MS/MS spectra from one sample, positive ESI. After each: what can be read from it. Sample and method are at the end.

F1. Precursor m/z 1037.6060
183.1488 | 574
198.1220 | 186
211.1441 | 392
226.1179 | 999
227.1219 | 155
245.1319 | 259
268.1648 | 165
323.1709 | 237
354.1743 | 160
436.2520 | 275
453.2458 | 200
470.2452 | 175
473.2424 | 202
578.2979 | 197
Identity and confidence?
Formula: undetermined. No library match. Retention time: 305 s.

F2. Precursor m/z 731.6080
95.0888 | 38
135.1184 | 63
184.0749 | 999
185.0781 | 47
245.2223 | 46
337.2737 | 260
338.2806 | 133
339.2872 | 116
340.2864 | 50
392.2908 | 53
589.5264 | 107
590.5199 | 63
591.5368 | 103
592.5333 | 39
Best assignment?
Best ion formula, uncertain: C41H84N2O6P+. This scan alone may not settle the call. Retention time: 592 s.
Peak formulas, by exact mass: 184.0749 = C12H10NO+; 245.2223 = C13H29N2O2+; 337.2737 = C21H37O3+; 338.2806 = C17H41NO3P+; 392.2908 = C20H43NO4P+

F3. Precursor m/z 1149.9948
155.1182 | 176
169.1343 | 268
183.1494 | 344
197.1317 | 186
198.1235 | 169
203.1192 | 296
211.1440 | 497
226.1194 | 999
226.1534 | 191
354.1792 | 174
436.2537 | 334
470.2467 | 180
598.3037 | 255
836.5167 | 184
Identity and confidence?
By mass alone: 169.1343 C9H17N2O+, 155.1182 C8H15N2O+. Formula: undetermined. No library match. Retention time: 313 s.

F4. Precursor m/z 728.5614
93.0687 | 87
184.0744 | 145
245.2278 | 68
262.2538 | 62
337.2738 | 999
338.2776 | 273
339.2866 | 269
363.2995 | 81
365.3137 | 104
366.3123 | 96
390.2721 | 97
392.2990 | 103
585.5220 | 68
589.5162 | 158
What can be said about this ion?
Best ion formula, uncertain: C41H79NO7P+. Likely class: Glycerophospholipids. Retention time: 603 s.
Peak formulas, by exact mass: 262.2538 = C18H32N+; 337.2738 = C21H37O3+; 366.3123 = C19H45NO3P+; 585.5220 = C39H69O3+; 589.5162 = C38H69O4+

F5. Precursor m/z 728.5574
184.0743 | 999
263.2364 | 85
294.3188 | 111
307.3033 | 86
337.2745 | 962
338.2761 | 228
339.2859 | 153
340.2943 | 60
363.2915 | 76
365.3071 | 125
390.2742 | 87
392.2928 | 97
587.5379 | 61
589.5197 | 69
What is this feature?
Best ion formula, uncertain: C41H79NO7P+. This scan alone may not settle the call. Retention time: 727 s.

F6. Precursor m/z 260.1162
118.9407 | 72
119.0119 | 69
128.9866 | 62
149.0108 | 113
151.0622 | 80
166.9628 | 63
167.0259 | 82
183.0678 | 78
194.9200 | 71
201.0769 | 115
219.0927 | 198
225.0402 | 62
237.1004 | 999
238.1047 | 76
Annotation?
Likely metal adduct ion. This scan alone may not settle the call. Retention time: 309 s.

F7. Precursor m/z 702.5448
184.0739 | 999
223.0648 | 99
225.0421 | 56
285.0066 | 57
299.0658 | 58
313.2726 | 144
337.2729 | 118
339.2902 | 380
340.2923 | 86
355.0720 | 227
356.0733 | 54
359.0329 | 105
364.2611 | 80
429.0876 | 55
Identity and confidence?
Best ion formula, uncertain: C39H77NO7P+. Likely class: Glycerophospholipids. Retention time: 570 s.
Peak formulas, by exact mass: 184.0739 = C5H15NO4P+; 313.2726 = C19H37O3+; 337.2729 = C21H37O3+; 339.2902 = C21H39O3+; 364.2611 = C18H39NO4P+

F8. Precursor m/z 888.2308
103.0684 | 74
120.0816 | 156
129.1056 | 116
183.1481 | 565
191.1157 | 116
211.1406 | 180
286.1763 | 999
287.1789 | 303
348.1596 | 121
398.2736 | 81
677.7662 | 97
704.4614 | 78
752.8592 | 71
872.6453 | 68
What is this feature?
By mass alone: 120.0816 C8H10N+. Possible markers: 120.0816 (phenylalanine immonium). Formula: undetermined. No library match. Retention time: 215 s.

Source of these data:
Species: Homo sapiens
Acquired on: maXis
Sample: material: breast milk; method: positive ESI, C18 RP-UPLC, maXis Impact, 10 uL injection; extract: methanol-water (4:1); clinical group: healthy
Keywords: breast milk, GNPS, SEED CMI
